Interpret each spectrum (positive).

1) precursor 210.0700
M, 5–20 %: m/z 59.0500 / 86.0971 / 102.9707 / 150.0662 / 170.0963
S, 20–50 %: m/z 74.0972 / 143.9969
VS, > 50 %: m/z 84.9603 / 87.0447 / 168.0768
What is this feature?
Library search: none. No formula scored well. Observed at 664 s.

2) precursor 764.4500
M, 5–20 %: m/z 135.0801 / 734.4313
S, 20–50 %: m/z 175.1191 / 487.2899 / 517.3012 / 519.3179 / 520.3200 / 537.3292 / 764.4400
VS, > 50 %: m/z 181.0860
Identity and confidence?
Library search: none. No formula scored well. Observed at 661 s.

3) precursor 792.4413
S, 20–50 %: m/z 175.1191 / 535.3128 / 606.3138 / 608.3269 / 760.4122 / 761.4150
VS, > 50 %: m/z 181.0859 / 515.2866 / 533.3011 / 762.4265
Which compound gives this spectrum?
[M+H]+ of C39H61N5O12; best candidate, uncertain: 11-oxoonnamide A, C=C1CC(OC)(C(O)C(=O)NC2OCOC3C2OC(CC(=O)CCCC=CC=CC=CC(=O)NC(CCCNC(=N)N)C(=O)O)C(C)(C)C3OC)OC(C)C1C. This scan alone may not settle the call. (p = 0.65). Observed at 664 s.
Ranked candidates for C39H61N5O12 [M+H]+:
11-oxoonnamide A, C=C1CC(OC)(C(O)C(=O)NC2OCOC3C2OC(CC(=O)CCCC=CC=CC=CC(=O)NC(CCCNC(=N)N)C(=O)O)C(C)(C)C3OC)OC(C)C1C (0.65)
not listed (0.35)

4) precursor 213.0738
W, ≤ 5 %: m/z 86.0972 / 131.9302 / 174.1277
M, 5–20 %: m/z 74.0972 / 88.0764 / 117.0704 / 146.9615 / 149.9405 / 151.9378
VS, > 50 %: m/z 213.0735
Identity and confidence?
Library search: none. No formula scored well. Observed at 670 s.

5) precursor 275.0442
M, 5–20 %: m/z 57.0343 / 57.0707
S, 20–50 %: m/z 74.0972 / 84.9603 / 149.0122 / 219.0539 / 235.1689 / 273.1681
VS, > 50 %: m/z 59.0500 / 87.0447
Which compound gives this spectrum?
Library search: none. No formula scored well. Fragments with one fitting formula: 87.0447 C4H7O2+, 74.0972 C4H12N+, 59.0500 C3H7O+. Observed at 667 s.

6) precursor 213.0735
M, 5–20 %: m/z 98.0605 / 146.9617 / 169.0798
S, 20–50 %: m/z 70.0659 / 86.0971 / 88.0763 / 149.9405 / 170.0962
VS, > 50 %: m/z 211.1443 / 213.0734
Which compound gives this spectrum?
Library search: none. No formula scored well. Fragments with one fitting formula: 70.0659 C4H8N+. Commonly read as 70.0659 (proline immonium), though other structures fit. Observed at 655 s.

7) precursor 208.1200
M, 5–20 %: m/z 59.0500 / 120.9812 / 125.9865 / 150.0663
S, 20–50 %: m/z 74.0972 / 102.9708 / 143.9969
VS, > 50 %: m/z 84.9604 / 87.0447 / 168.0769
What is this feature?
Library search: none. No formula scored well. Fragments with one fitting formula: 87.0447 C4H7O2+, 74.0972 C4H12N+, 59.0500 C3H7O+. Observed at 657 s.

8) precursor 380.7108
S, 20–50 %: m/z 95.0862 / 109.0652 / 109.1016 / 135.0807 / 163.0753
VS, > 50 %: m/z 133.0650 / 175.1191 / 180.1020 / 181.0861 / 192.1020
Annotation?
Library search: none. No formula scored well. Fragments with one fitting formula: 135.0807 C9H11O+, 109.1016 C8H13+, 95.0862 C7H11+. Observed at 663 s.

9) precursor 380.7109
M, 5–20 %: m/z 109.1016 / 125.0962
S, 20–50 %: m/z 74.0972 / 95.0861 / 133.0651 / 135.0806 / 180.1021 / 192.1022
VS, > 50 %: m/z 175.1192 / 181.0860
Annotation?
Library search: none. No formula scored well. Fragments with one fitting formula: 135.0806 C9H11O+, 95.0861 C7H11+, 74.0972 C4H12N+. Observed at 670 s.

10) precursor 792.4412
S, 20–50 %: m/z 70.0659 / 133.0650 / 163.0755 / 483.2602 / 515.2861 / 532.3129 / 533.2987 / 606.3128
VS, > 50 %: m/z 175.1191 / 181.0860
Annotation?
[M+H]+ of C39H61N5O12; best candidate, uncertain: 11-oxoonnamide A, C=C1CC(OC)(C(O)C(=O)NC2OCOC3C2OC(CC(=O)CCCC=CC=CC=CC(=O)NC(CCCNC(=N)N)C(=O)O)C(C)(C)C3OC)OC(C)C1C. (p = 0.67). Observed at 662 s.
Ranked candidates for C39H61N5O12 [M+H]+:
11-oxoonnamide A, C=C1CC(OC)(C(O)C(=O)NC2OCOC3C2OC(CC(=O)CCCC=CC=CC=CC(=O)NC(CCCNC(=N)N)C(=O)O)C(C)(C)C3OC)OC(C)C1C (0.67)
not listed (0.33)

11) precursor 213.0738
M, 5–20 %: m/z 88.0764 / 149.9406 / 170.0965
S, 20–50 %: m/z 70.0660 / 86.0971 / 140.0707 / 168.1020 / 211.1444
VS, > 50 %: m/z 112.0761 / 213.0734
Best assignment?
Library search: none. No formula scored well. Fragments with one fitting formula: 70.0660 C4H8N+. Commonly read as 70.0660 (proline immonium), though other structures fit. Observed at 662 s.

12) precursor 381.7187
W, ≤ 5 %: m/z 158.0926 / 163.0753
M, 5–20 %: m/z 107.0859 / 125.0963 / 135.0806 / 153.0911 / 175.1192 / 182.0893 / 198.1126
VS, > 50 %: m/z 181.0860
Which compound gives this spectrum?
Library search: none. No formula scored well. Fragments with one fitting formula: 125.0963 C8H13O+, 107.0859 C8H11+. Observed at 650 s.

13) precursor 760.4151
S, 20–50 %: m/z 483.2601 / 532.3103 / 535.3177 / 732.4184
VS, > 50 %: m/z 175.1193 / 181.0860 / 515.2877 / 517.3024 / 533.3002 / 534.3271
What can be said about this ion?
Likely formula C38H57N5O11 ([M+H]+, ion C38H58N5O11+). This scan alone may not settle the call. (p = 0.80). Observed at 665 s.

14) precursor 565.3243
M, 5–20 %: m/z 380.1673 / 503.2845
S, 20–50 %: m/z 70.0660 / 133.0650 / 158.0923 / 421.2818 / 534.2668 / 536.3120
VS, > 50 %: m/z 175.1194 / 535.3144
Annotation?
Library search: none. Tentative formulas, best first: C28H45N4O8+ (score 0.10, explains 80%). Losses from the precursor: CH2O to 535.3144. Fragments with one fitting formula: 158.0923 C6H12N3O2+, 70.0660 C4H8N+. Commonly read as 70.0660 (proline immonium), though other structures fit. Observed at 654 s.

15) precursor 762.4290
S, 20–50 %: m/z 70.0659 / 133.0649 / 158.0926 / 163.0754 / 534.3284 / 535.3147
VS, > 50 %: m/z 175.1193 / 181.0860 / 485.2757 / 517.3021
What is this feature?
Main product ions: 181.0860 C10H13O3+, 175.1193 C6H15N4O2+, 163.0754 C10H11O2+, 158.0926 C6H12N3O2+, 133.0649 C9H9O+, 70.0659 C4H8N+. Tentative composition C38H60N5O11+. (p = 0.78). Observed at 651 s.

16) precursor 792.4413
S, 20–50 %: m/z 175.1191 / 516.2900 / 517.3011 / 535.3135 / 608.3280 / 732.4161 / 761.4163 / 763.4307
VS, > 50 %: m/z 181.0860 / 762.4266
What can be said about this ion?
[M+H]+ of C39H61N5O12; best candidate, uncertain: 11-oxoonnamide A, C=C1CC(OC)(C(O)C(=O)NC2OCOC3C2OC(CC(=O)CCCC=CC=CC=CC(=O)NC(CCCNC(=N)N)C(=O)O)C(C)(C)C3OC)OC(C)C1C. This scan alone may not settle the call. (p = 0.65). Observed at 665 s.
Ranked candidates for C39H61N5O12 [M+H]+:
11-oxoonnamide A, C=C1CC(OC)(C(O)C(=O)NC2OCOC3C2OC(CC(=O)CCCC=CC=CC=CC(=O)NC(CCCNC(=N)N)C(=O)O)C(C)(C)C3OC)OC(C)C1C (0.65)
not listed (0.35)

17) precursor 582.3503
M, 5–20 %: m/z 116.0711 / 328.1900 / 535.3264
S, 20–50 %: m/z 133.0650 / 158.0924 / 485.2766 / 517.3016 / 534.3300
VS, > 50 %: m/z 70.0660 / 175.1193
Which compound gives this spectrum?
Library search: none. Tentative formulas, best first: C28H48N5O8+ (score 0.14, explains 94%). Fragments with one fitting formula: 158.0924 C6H12N3O2+, 116.0711 C5H10NO2+, 70.0660 C4H8N+. Commonly read as 70.0660 (proline immonium), though other structures fit. Observed at 650 s.

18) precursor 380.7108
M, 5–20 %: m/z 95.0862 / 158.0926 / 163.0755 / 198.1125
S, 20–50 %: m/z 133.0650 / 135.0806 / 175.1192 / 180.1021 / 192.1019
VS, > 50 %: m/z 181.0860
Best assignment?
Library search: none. No formula scored well. Fragments with one fitting formula: 158.0926 C6H12N3O2+, 95.0862 C7H11+. Observed at 665 s.

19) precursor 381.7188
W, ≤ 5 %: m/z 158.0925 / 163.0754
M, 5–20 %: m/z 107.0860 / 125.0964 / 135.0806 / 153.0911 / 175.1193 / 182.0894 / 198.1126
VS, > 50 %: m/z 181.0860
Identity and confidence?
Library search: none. No formula scored well. Fragments with one fitting formula: 135.0806 C9H11O+, 125.0964 C8H13O+, 107.0860 C8H11+. Observed at 653 s.

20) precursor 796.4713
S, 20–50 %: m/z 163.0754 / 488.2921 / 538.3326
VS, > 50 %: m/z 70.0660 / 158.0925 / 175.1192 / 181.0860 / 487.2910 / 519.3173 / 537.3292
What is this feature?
Fragment formulas: 487.2910 C25H43O9+, 181.0860 C10H13O3+, 175.1192 C6H15N4O2+. [M+H]+ of C39H65N5O12; a weak lead is dihydroonnamide A, C=C1CC(OC)(C(O)C(=O)NC2OCOC3C2OC(CC(O)CCCCCC=CC=CC(=O)NC(CCCNC(=N)N)C(=O)O)C(C)(C)C3OC)OC(C)C1C or something close to it. Likely class: Carboxylic acids and derivatives. (p = 0.52). Observed at 658 s.
Ranked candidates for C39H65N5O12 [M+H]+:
dihydroonnamide A, C=C1CC(OC)(C(O)C(=O)NC2OCOC3C2OC(CC(O)CCCCCC=CC=CC(=O)NC(CCCNC(=N)N)C(=O)O)C(C)(C)C3OC)OC(C)C1C (0.30)
not listed (0.70)

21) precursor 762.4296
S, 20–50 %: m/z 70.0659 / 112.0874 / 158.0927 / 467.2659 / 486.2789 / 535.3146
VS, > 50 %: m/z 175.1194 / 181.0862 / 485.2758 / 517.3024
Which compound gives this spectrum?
Fragment formulas: 181.0862 C10H13O3+, 175.1194 C6H15N4O2+. Tentative composition C38H60N5O11+. (p = 0.78). Observed at 654 s.

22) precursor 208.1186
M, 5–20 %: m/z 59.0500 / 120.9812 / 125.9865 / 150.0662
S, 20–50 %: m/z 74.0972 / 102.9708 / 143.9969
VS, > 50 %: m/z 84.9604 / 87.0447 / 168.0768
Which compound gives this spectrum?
Tentative composition C8H18NO5+. The call may need more than this one scan. Much of the strong signal is not assigned to this ion. Observed at 671 s.

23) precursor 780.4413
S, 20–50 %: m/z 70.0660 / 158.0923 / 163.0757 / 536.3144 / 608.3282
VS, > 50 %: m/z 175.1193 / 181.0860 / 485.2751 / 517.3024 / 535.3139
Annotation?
Main product ions: 181.0860 C10H13O3+, 175.1193 C6H15N4O2+. [M+H]+ of C38H61N5O12; a weak lead is 13-des-O-methylonnamide A, C=C1CC(OC)(C(O)C(=O)NC2OCOC3C2OC(CC(O)CCCC=CC=CC=CC(=O)NC(CCCNC(=N)N)C(=O)O)C(C)(C)C3O)OC(C)C1C or something close to it. Likely class: Carboxylic acids and derivatives. (p = 0.52). Observed at 654 s.
Ranked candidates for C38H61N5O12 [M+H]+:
pseudoonnamide A, C=C1CC(O)(C(O)C(=O)NC2OCOC3C2OC(CC(O)CCCC=CC=CC=CC(=O)NC(CCCNC(=N)N)C(=O)O)C(C)(C)C3OC)OC(C)C1C (0.19)
13-des-O-methylonnamide A, C=C1CC(OC)(C(O)C(=O)NC2OCOC3C2OC(CC(O)CCCC=CC=CC=CC(=O)NC(CCCNC(=N)N)C(=O)O)C(C)(C)C3O)OC(C)C1C (0.10)
icadamide C, C=C1CC(OC)(C(O)C(=O)NC2OCOC3C2OC(CC(C=CCC=CC=CC(=O)NC(CCCNC(=N)N)C(=O)O)OC)C(C)(C)C3OC)OC(C)C1C (0.09)
not listed (0.62)

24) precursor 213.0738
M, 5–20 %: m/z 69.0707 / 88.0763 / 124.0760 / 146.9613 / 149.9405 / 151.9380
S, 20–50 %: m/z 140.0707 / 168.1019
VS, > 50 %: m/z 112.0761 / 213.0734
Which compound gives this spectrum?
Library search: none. No formula scored well. Fragments with one fitting formula: 69.0707 C5H9+. Observed at 661 s.

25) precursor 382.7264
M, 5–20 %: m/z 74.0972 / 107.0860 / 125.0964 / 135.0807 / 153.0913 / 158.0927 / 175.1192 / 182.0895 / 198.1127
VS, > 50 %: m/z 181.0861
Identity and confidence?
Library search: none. No formula scored well. Fragments with one fitting formula: 135.0807 C9H11O+, 125.0964 C8H13O+, 74.0972 C4H12N+. Observed at 660 s.

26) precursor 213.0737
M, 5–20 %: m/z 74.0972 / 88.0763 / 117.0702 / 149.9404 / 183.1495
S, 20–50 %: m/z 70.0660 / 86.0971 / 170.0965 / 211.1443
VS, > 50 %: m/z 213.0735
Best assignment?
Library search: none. No formula scored well. Fragments with one fitting formula: 70.0660 C4H8N+. Commonly read as 70.0660 (proline immonium), though other structures fit. Observed at 669 s.

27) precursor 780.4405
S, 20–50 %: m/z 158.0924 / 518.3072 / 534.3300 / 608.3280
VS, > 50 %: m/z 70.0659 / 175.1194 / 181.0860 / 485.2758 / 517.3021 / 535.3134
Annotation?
Main product ions: 181.0860 C10H13O3+, 175.1194 C6H15N4O2+, 158.0924 C6H12N3O2+, 70.0659 C4H8N+. [M+H]+ of C38H61N5O12; a weak lead is 13-des-O-methylonnamide A, C=C1CC(OC)(C(O)C(=O)NC2OCOC3C2OC(CC(O)CCCC=CC=CC=CC(=O)NC(CCCNC(=N)N)C(=O)O)C(C)(C)C3O)OC(C)C1C or something close to it. (p = 0.52). Observed at 651 s.
Ranked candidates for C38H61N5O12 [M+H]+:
pseudoonnamide A, C=C1CC(O)(C(O)C(=O)NC2OCOC3C2OC(CC(O)CCCC=CC=CC=CC(=O)NC(CCCNC(=N)N)C(=O)O)C(C)(C)C3OC)OC(C)C1C (0.19)
13-des-O-methylonnamide A, C=C1CC(OC)(C(O)C(=O)NC2OCOC3C2OC(CC(O)CCCC=CC=CC=CC(=O)NC(CCCNC(=N)N)C(=O)O)C(C)(C)C3O)OC(C)C1C (0.10)
icadamide C, C=C1CC(OC)(C(O)C(=O)NC2OCOC3C2OC(CC(C=CCC=CC=CC(=O)NC(CCCNC(=N)N)C(=O)O)OC)C(C)(C)C3OC)OC(C)C1C (0.09)
not listed (0.62)

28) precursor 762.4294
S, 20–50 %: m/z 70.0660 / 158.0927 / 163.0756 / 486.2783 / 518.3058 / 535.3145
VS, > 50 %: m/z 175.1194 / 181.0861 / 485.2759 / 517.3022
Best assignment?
Peaks explained: 181.0861 C10H13O3+, 175.1194 C6H15N4O2+, 163.0756 C10H11O2+, 158.0927 C6H12N3O2+, 70.0660 C4H8N+. Tentative composition C38H60N5O11+. (p = 0.78). Observed at 653 s.

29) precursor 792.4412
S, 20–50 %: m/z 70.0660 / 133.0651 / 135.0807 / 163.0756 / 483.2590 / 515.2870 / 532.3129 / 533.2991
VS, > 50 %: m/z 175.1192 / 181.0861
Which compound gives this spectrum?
[M+H]+ of C39H61N5O12; best candidate, uncertain: 11-oxoonnamide A, C=C1CC(OC)(C(O)C(=O)NC2OCOC3C2OC(CC(=O)CCCC=CC=CC=CC(=O)NC(CCCNC(=N)N)C(=O)O)C(C)(C)C3OC)OC(C)C1C. This scan alone may not settle the call. (p = 0.65). Observed at 663 s.
Ranked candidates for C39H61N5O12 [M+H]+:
11-oxoonnamide A, C=C1CC(OC)(C(O)C(=O)NC2OCOC3C2OC(CC(=O)CCCC=CC=CC=CC(=O)NC(CCCNC(=N)N)C(=O)O)C(C)(C)C3OC)OC(C)C1C (0.65)
not listed (0.35)

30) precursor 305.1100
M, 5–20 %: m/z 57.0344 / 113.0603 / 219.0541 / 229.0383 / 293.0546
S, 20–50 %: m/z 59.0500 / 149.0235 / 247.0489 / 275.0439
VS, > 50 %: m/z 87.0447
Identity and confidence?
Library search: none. No formula scored well. Fragments with one fitting formula: 113.0603 C6H9O2+, 87.0447 C4H7O2+, 57.0344 C3H5O+. Observed at 670 s.

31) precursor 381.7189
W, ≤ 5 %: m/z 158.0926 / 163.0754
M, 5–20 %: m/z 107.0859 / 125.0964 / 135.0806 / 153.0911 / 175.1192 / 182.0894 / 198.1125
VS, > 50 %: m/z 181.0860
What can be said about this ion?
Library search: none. No formula scored well. Fragments with one fitting formula: 125.0964 C8H13O+, 107.0859 C8H11+. Observed at 653 s.

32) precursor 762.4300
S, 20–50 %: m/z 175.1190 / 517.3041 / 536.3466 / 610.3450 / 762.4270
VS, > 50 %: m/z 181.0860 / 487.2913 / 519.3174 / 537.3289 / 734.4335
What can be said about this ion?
Tentative composition C38H60N5O11+. This scan alone may not settle the call. (p = 0.71). Observed at 658 s.

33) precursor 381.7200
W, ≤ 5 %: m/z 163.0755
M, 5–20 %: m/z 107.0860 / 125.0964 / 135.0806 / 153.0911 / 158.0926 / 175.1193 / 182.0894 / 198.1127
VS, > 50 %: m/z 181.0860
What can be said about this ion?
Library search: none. No formula scored well. Fragments with one fitting formula: 135.0806 C9H11O+, 125.0964 C8H13O+, 107.0860 C8H11+. Observed at 658 s.

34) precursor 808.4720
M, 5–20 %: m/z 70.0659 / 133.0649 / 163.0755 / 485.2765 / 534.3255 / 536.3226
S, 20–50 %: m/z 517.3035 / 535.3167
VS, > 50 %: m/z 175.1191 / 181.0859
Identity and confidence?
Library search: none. No formula scored well. Fragments with one fitting formula: 70.0659 C4H8N+. Commonly read as 70.0659 (proline immonium), though other structures fit. Observed at 668 s.

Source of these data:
Organism: Theonella swinhoei
Acquired on: Q Exactive
Sample metadata: strain: yellow chemotype; material: whole sponge
Dataset: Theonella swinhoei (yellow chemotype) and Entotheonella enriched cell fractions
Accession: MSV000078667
